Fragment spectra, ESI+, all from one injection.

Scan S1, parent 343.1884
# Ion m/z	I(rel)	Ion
67.055	227	C5H7+
81.070	242	C6H9+
93.070	171	C7H9+
95.086	277	C7H11+
97.101	133	C7H13+
99.080	196	C6H11O+
109.101	265	C8H13+
121.101	128	C9H13+
293.210	549
343.189	999	precursor
-> Tentative composition C21H27O4+. This spectrum alone may not be enough to confirm it. It comes off at 5.7 min.

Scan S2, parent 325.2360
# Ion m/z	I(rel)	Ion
67.055	665	C5H7+
71.086	852	C5H11+
81.070	999	C6H9+
83.086	564	C6H11+
93.070	679	C7H9+
95.085	814	C7H11+
99.081	845	C6H11O+
109.101	609	C8H13+
275.200	664	C18H27O2+
307.190	918
-> Tentative composition C19H33O4+. It comes off at 5.7 min.

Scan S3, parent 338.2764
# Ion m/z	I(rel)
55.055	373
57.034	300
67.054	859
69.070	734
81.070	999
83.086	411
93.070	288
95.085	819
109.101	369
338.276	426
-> Tentatively the lipid MG 18:2 (C21H38O4, [M+H-H2O]+). The selected precursor is its M+1 isotope peak. It comes off at 5.7 min.

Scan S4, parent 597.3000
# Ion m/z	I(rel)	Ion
55.055	119	C4H7+
67.055	301	C5H7+
81.070	556	C6H9+
83.086	122	C6H11+
95.085	422	C7H11+
98.984	363	H4O4P+
109.028	299	C6H5O2+
109.101	292	C8H13+
261.039	249	C13H9O6+
337.274	999	C21H37O3+
-> Tentatively the lipid LPI 18:2 (C27H49O12P, [M+H]+). It comes off at 5.7 min.

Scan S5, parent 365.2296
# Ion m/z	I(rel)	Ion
81.070	34	C6H9+
86.060	53
97.101	26	C7H13+
193.122	70	C12H17O2+
195.099	173	C9H16NaO3+
211.094	39	C9H16NaO4+
249.109	69	C12H18NaO4+
315.192	33
333.204	98	C18H30NaO4+
365.230	999	precursor
-> C19H34NaO5+; most likely C19H34O5 as [M+Na]+. No structure assigned. Another ion of the same compound would help confirm this. It comes off at 5.7 min.

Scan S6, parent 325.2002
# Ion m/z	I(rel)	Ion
62.060	999
67.055	182	C5H7+
81.070	163	C6H9+
93.070	118	C7H9+
95.085	365	C7H11+
97.101	78	C7H13+
109.101	369	C8H13+
125.096	77	C8H13O+
137.096	89	C9H13O+
155.107	122	C9H15O2+
-> Tentative composition C18H29O5+. Another ion of the same compound would help confirm this. It comes off at 5.8 min.

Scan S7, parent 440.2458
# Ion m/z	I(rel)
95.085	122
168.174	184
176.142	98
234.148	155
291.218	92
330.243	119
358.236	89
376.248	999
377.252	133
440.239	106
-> Formula candidates: C23H38NO5S+ (92% of fragment height). Under C23H38NO5S+: main product ions: 376.248 C22H34NO4+, 358.236 C22H32NO3+, 330.243 C21H32NO2+, 234.148 C14H20NO2+, 176.142 C12H18N+, 168.174 C11H22N+, 95.085 C7H11+. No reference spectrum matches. It comes off at 5.8 min.

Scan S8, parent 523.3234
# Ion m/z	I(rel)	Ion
67.055	37	C5H7+
81.070	38	C6H9+
95.085	38	C7H11+
97.101	30	C7H13+
195.100	93	C9H16NaO3+
198.974	108
211.094	229	C9H16NaO4+
335.219	343	C18H32NaO4+
337.273	37	C21H37O3+
523.324	999	precursor
-> C27H48NaO8+; most likely C27H48O8 as [M+Na]+. No structure assigned. It comes off at 5.8 min.

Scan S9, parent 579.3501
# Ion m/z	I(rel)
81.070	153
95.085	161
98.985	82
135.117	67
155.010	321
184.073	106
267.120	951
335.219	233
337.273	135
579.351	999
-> Fragments with one fitting formula: 135.117 C10H15+, 95.085 C7H11+, 81.070 C6H9+. Formula candidates: C30H52NaO9+ (92% of fragment height). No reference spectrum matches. It comes off at 5.8 min.

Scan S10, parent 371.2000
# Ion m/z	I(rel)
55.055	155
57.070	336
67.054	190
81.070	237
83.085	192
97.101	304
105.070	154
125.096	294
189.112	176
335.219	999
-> Fragments with one fitting formula: 125.096 C8H13O+, 105.070 C8H9+, 97.101 C7H13+, 83.085 C6H11+, 81.070 C6H9+, 67.054 C5H7+, 57.070 C4H9+, 55.055 C4H7+. No confident formula. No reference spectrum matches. It comes off at 5.8 min.

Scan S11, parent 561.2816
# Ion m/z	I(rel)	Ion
67.055	357	C5H7+
81.034	166	C5H5O+
81.070	521	C6H9+
93.070	176	C7H9+
95.085	521	C7H11+
98.984	578	H4O4P+
109.101	244	C8H13+
155.010	999	C3H8O5P+
263.236	185	C18H31O+
337.273	832	C21H37O3+
-> Tentatively the lipid LPI 18:2 (C27H49O12P, [M+H-2H2O]+). It comes off at 5.9 min.

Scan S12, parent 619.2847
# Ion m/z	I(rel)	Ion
67.055	220	C5H7+
81.070	306	C6H9+
95.085	244	C7H11+
176.992	389	C3H7NaO5P+
203.052	238	C6H12NaO6+
265.008	481	C6H11NaO8P+
283.019	999	C6H13NaO9P+
337.274	431	C21H37O3+
439.221	728	C21H37NaO6P+
619.284	381	precursor
-> Tentatively the lipid LPI 18:2 (C27H49O12P, [M+Na]+). It comes off at 5.9 min.

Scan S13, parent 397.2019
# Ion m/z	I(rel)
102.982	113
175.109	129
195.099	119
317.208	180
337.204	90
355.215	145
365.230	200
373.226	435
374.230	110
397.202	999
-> No confident formula. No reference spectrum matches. It comes off at 5.9 min.

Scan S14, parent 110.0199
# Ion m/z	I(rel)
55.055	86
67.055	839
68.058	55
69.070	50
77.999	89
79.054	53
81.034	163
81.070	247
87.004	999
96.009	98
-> No confident formula. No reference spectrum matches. It comes off at 5.9 min.

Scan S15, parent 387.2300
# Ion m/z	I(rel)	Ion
67.055	631	C5H7+
79.054	667	C6H7+
81.070	874	C6H9+
93.070	999	C7H9+
95.085	925	C7H11+
107.085	624	C8H11+
119.085	444	C9H11+
121.101	701	C9H13+
133.101	498	C10H13+
387.228	750	precursor
-> Tentative composition C25H32NaO2+. Another ion of the same compound would help confirm this. It comes off at 5.9 min.

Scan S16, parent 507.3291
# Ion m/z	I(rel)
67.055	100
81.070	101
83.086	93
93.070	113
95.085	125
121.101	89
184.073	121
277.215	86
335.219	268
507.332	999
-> Fragments with one fitting formula: 121.101 C9H13+, 95.085 C7H11+, 93.070 C7H9+, 83.086 C6H11+, 81.070 C6H9+, 67.055 C5H7+. No confident formula. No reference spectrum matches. It comes off at 5.9 min.

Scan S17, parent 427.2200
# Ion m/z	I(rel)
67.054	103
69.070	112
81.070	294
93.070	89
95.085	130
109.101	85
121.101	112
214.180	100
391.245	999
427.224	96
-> Neutral losses: HCl to 391.245. Fragments with one fitting formula: 121.101 C9H13+, 109.101 C8H13+, 95.085 C7H11+, 93.070 C7H9+, 81.070 C6H9+, 69.070 C5H9+, 67.054 C5H7+. No confident formula. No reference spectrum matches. It comes off at 5.9 min.

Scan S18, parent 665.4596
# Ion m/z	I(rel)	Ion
81.070	36	C6H9+
184.072	28
317.209	28	C18H30NaO3+
335.218	230	C18H32NaO4+
353.230	642	C18H34NaO5+
354.232	71
355.183	27
665.459	999	precursor
-> C36H66NaO9+; most likely C36H66O9 as [M+Na]+. No structure assigned. This scan alone may not settle the call. It comes off at 5.9 min.

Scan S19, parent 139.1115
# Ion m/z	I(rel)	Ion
55.055	257	C4H7+
56.965	898
72.937	197
74.097	229
79.054	295	C6H7+
83.049	999	C5H7O+
93.070	317	C7H9+
95.085	195	C7H11+
116.972	276
139.112	516	precursor
-> C9H15O+; most likely C9H14O as [M+H]+. No structure assigned. It comes off at 5.9 min.
Ranked candidates for C9H14O [M+H]+: 2,4-Nonadienal, CCCCC=CC=CC=O (0.46) | 7-methylocta-2,4-dienal, CC(C)CC=CC=CC=O (0.03) | something else (0.51)

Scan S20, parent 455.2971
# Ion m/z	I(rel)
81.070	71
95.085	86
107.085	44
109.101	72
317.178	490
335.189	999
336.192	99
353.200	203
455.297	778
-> Fragments with one fitting formula: 109.101 C8H13+, 95.085 C7H11+, 81.070 C6H9+. No confident formula. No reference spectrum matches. It comes off at 5.9 min.

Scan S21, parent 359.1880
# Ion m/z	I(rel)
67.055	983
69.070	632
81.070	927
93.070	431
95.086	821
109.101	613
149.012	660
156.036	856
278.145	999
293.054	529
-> Fragments with one fitting formula: 109.101 C8H13+, 95.086 C7H11+, 93.070 C7H9+, 81.070 C6H9+, 69.070 C5H9+, 67.055 C5H7+. No confident formula. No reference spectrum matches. It comes off at 5.9 min.

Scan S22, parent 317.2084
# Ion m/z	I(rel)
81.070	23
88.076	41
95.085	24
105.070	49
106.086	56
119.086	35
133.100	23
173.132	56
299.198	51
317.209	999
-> Neutral losses: H2O to 299.198. Fragments with one fitting formula: 119.086 C9H11+, 106.086 C4H12NO2+, 105.070 C8H9+, 95.085 C7H11+, 88.076 C4H10NO+, 81.070 C6H9+. No confident formula. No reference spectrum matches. It comes off at 5.9 min.

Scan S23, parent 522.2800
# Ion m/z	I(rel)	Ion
86.096	139	C5H12N+
125.000	67	C2H6O4P+
184.073	999	C5H15NO4P+
185.077	276
186.078	62
-> Likely the lipid LPS 18:2 (C24H44NO9P, [M+H]+). This scan alone may not settle the call. It comes off at 5.9 min.

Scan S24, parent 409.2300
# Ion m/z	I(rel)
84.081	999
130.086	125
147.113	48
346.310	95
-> Fragments with one fitting formula: 130.086 C6H12NO2+, 84.081 C5H10N+. Formula candidates: C19H34N2NaO6+ (89% of fragment height). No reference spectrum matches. It comes off at 5.9 min.

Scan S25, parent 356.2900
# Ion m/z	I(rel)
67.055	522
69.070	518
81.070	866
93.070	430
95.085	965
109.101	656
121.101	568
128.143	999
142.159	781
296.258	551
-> Formula candidates: C19H38N3O3+ (91% of fragment height). The first would be C19H37N3O3 as [M+H]+. Under C19H38N3O3+: fragment formulas: 296.258 C18H34NO2+, 142.159 C9H20N+, 128.143 C8H18N+, 121.101 C9H13+, 109.101 C8H13+, 95.085 C7H11+, 93.070 C7H9+, 81.070 C6H9+, 69.070 C5H9+, 67.055 C5H7+. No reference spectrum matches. It comes off at 6.0 min.

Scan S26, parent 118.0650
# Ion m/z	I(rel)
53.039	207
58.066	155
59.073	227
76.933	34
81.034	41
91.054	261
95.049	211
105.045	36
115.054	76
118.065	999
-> Ion formula C8H8N+; adduct and structure open. It comes off at 6.0 min.

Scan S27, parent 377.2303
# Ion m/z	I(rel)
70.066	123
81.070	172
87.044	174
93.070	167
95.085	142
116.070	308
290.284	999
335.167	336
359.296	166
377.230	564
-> Fragments with one fitting formula: 116.070 C5H10NO2+, 95.085 C7H11+, 93.070 C7H9+, 87.044 C4H7O2+, 81.070 C6H9+, 70.066 C4H8N+. No confident formula. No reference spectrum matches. It comes off at 6.0 min.

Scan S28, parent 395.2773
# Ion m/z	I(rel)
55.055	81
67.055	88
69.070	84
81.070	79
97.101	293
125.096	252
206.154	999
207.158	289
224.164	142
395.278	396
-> Fragments with one fitting formula: 125.096 C8H13O+, 97.101 C7H13+, 81.070 C6H9+, 69.070 C5H9+, 67.055 C5H7+, 55.055 C4H7+. No confident formula. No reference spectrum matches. It comes off at 6.0 min.

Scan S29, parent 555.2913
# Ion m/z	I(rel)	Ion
57.070	164	C4H9+
71.086	149	C5H11+
81.070	99	C6H9+
83.086	91	C6H11+
85.101	96	C6H13+
95.085	154	C7H11+
98.984	295	H4O4P+
109.101	101	C8H13+
155.010	999	C3H8O5P+
313.273	547	C19H37O3+
-> Likely the lipid LPI 16:0 (C25H49O12P, [M+H-H2O]+). It comes off at 6.0 min.

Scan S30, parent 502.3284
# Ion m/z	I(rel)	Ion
67.055	72	C5H7+
71.073	93
81.070	82	C6H9+
86.096	999	C5H12N+
95.085	75	C7H11+
125.000	249	C2H6O4P+
163.015	313	C5H8O4P+
184.073	120	C5H15NO4P+
443.255	122	C23H40O6P+
502.329	740	precursor
-> C26H49NO6P+; most likely C26H48NO6P as [M+H]+. No structure assigned. Class: Glycerophospholipids. It comes off at 6.1 min.

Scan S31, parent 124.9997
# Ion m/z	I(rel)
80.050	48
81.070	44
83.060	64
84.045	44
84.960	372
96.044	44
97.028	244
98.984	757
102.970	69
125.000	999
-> Likely inorganic or metal-containing ion. This scan alone may not settle the call. It comes off at 6.1 min.

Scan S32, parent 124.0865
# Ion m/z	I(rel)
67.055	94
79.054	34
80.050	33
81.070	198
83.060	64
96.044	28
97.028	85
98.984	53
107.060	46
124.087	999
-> Ion formula C6H10N3+; adduct and structure open. It comes off at 6.1 min.

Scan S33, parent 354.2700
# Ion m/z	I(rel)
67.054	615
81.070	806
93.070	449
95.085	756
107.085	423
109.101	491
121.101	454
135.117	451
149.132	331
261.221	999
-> Fragments with one fitting formula: 149.132 C11H17+, 135.117 C10H15+, 121.101 C9H13+, 109.101 C8H13+, 107.085 C8H11+, 95.085 C7H11+, 93.070 C7H9+, 81.070 C6H9+, 67.054 C5H7+. No confident formula. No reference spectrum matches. It comes off at 6.1 min.

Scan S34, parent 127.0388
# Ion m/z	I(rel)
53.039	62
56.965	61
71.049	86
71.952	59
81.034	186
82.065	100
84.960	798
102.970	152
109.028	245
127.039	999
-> Tentative composition C6H7O3+. Possibly formed in the source. It comes off at 6.1 min.

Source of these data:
Source given for the study: C57BL/6N
Instrument: Q Exactive
Latitude and longitude as deposited: 42.06 N, 87.67 W
Material: control food
Method: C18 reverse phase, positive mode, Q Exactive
Time: pre sleep deprivation
Extract: methanol-water (1:1)
Study: ONR Primary - Stool
Keywords: sleep, GNPS, ONR, Stool, Metabolomics
Repository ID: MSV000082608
